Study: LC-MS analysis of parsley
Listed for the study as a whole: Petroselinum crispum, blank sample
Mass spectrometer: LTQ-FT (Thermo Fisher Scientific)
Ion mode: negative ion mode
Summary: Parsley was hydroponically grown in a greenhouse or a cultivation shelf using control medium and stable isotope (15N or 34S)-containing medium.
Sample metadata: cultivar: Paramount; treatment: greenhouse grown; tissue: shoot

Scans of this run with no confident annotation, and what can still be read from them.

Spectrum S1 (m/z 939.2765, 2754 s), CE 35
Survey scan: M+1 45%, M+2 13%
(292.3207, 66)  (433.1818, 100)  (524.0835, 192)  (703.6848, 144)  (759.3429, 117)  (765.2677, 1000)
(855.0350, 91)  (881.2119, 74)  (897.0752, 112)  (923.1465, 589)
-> Tentative composition C42H51O24-. This scan alone may not settle the call.

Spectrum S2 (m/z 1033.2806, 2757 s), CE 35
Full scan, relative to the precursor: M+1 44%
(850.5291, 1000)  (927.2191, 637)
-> Tentative composition C47H53O26-. This scan alone may not settle the call. Some main peaks are unassigned, so the spectrum may be mixed.

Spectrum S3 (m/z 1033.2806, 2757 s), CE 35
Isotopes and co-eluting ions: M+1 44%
(635.1541, 1000)(C18H35O24-)  (790.4451, 383)  (1015.5679, 421)
-> Tentative composition C47H53O26-. This scan alone may not settle the call. Confidence 0.70.

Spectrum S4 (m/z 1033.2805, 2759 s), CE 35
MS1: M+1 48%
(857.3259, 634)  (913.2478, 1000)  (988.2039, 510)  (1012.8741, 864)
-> Tentative composition C47H53O26-. This scan alone may not settle the call.

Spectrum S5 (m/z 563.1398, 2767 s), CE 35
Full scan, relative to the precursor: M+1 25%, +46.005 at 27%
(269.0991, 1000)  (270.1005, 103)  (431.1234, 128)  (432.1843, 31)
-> The ion is C26H27O14-. This scan alone may not settle the call.

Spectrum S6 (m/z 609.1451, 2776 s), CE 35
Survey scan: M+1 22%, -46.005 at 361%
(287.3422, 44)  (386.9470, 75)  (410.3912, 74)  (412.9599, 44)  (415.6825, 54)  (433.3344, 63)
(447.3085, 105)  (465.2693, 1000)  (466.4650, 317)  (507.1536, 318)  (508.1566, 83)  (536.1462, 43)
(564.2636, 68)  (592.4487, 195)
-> Tentative composition C27H29O16-. Some main peaks are unassigned, so the spectrum may be mixed.

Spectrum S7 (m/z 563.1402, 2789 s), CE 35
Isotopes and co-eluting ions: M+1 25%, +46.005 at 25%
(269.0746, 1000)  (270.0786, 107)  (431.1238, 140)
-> Tentative composition C26H27O14-. This scan alone may not settle the call. Some main peaks are unassigned, so the spectrum may be mixed.

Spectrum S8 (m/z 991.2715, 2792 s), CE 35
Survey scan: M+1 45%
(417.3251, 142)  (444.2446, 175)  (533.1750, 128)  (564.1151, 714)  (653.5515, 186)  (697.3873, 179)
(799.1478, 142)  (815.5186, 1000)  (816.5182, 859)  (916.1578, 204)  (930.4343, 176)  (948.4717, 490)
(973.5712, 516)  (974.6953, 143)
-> Tentative composition C45H51O25-. Some main peaks are unassigned, so the spectrum may be mixed.

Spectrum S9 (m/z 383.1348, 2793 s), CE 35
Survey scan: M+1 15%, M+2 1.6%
(164.1090, 417)  (179.0932, 1000)(C7H15O5-)
-> Tentative composition C18H23O9-. This scan alone may not settle the call. Confidence 0.79.

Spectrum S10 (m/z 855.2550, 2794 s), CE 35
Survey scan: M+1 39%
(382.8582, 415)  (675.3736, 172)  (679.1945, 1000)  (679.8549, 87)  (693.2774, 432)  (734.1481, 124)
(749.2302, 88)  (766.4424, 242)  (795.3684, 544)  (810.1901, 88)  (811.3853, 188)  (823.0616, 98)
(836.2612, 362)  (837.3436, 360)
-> Tentative composition C38H47O22-. Some main peaks are unassigned, so the spectrum may be mixed.

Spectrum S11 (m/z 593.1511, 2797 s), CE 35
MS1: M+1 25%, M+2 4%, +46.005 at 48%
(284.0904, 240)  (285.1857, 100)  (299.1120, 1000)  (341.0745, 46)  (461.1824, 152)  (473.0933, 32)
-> Tentative composition C27H29O15-. This scan alone may not settle the call.

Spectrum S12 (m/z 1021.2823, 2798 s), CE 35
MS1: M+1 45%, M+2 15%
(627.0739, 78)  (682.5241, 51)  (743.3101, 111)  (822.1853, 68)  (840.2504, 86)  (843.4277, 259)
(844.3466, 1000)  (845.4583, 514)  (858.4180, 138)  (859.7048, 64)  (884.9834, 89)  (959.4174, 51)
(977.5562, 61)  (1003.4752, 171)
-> Tentative composition C46H53O26-. This scan alone may not settle the call. Some main peaks are unassigned, so the spectrum may be mixed.

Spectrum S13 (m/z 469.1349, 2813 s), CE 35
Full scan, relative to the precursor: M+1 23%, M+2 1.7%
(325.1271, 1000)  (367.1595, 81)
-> Tentative composition C21H25O12-. This scan alone may not settle the call.

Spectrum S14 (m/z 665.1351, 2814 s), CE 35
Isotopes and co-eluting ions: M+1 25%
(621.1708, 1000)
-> Tentative composition C29H29O18-. This scan alone may not settle the call. Some main peaks are unassigned, so the spectrum may be mixed.

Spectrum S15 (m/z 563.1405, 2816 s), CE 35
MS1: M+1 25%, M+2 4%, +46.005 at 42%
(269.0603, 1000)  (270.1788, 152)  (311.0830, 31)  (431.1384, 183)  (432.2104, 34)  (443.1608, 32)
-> The ion is C26H27O14-. This scan alone may not settle the call. Confidence 0.97.
Structure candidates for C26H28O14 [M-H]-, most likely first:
  Apiin, O=c1cc(-c2ccc(O)cc2)oc2cc(OC3OC(CO)C(O)C(O)C3OC3OCC(O)(CO)C3O)cc(O)c12: 0.23
  O=c1cc(-c2ccc(O)cc2)oc2cc(OC3OC(CO)C(OC4OCC(O)(CO)C4O)C(O)C3O)cc(O)c12: 0.06
  O=c1cc(-c2ccc(OC3OC(CO)C(OC4OC(CO)C(O)C4O)C(O)C3O)cc2)oc2cc(O)cc(O)c12: 0.04
  O=c1cc(OC2OC(CO)C(O)C(O)C2OC2OCC(O)(CO)C2O)cc2oc(-c3ccc(O)cc3)cc(O)c1-2: 0.04
  O=c1cc(-c2ccc(O)cc2)oc2cc(OC3OC(CO)C(O)C(O)C3OC3OCC(O)C(O)C3O)cc(O)c12: 0.04
  none of these: 0.59

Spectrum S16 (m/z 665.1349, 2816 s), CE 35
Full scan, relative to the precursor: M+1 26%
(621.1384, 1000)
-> Tentative composition C29H29O18-. This scan alone may not settle the call.

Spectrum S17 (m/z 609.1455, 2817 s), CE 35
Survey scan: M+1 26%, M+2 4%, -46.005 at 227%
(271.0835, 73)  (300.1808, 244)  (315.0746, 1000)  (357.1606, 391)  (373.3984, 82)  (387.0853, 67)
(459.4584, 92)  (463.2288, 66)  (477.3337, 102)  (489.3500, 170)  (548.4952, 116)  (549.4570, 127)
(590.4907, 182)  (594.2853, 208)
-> Tentative composition C27H29O16-. Some main peaks are unassigned, so the spectrum may be mixed.

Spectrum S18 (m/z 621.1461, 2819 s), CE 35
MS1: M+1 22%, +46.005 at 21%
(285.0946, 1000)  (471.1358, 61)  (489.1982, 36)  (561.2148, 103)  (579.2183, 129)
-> Tentative composition C28H29O16-. This scan alone may not settle the call.

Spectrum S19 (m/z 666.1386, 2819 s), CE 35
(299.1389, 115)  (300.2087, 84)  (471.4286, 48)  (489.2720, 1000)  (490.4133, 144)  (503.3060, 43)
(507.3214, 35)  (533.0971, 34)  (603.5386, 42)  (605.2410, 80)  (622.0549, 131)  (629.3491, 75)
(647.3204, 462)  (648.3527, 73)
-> Tentative composition C29H29O18-. What was isolated is the M+1 isotope of that ion.

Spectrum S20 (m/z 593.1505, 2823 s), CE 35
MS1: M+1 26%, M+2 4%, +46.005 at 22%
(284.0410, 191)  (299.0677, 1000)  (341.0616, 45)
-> Tentative composition C27H29O15-. This scan alone may not settle the call. Some main peaks are unassigned, so the spectrum may be mixed.

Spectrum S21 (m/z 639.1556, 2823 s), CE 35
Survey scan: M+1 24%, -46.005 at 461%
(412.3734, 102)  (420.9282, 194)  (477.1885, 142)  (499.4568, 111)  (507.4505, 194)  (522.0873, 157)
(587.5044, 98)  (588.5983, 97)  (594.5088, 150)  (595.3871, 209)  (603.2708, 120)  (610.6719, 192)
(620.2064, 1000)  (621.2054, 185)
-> Tentative composition C28H31O17-. Some main peaks are unassigned, so the spectrum may be mixed.

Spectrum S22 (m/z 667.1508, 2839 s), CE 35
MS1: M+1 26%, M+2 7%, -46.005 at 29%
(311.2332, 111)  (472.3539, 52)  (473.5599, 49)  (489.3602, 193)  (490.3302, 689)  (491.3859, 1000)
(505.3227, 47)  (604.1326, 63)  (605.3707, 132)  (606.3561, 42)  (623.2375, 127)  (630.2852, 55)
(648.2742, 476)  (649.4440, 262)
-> Tentative composition C29H31O18-. Some main peaks are unassigned, so the spectrum may be mixed.

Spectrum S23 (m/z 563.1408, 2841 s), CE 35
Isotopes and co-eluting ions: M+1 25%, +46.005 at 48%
(269.0662, 1000)(C12H13O7-)  (431.2196, 183)  (443.2581, 40)
-> Tentative composition C26H27O14-. Confidence 0.66.

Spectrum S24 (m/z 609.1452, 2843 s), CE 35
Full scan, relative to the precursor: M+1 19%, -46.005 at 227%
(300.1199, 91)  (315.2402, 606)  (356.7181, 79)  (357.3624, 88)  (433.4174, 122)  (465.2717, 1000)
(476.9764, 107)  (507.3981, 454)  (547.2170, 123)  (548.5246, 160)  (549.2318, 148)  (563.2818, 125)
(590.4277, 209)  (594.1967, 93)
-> Tentative composition C27H29O16-. Some main peaks are unassigned, so the spectrum may be mixed.

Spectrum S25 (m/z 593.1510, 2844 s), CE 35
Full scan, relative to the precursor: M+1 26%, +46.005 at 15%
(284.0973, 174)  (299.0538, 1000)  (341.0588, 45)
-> The ion is C27H29O15-. This scan alone may not settle the call.

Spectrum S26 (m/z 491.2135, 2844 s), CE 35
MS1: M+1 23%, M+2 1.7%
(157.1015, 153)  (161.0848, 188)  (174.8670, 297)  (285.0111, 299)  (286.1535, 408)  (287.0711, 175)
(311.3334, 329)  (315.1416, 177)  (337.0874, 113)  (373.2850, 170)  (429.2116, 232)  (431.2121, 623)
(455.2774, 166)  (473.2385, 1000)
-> Tentative composition C22H35O12-. This scan alone may not settle the call. Some main peaks are unassigned, so the spectrum may be mixed.

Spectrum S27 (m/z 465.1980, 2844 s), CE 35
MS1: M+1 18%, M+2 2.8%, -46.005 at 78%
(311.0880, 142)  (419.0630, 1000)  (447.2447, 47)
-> Tentative composition C20H33O12-. This scan alone may not settle the call. Some main peaks are unassigned, so the spectrum may be mixed.

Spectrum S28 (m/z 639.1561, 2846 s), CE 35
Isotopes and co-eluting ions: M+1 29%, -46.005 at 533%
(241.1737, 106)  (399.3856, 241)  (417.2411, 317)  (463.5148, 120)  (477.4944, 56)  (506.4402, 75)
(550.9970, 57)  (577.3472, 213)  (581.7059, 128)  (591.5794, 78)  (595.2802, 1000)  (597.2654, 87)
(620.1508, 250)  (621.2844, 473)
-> Tentative composition C28H31O17-. Some main peaks are unassigned, so the spectrum may be mixed.

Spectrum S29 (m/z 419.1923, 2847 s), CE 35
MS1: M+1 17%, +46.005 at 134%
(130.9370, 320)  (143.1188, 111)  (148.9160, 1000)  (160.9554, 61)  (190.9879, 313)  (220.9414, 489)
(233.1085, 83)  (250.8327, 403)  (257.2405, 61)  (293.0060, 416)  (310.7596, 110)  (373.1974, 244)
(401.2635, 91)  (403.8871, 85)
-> Tentative composition C19H31O10-. This ion alone may not settle the call. Some main peaks are unassigned, so the spectrum may be mixed.
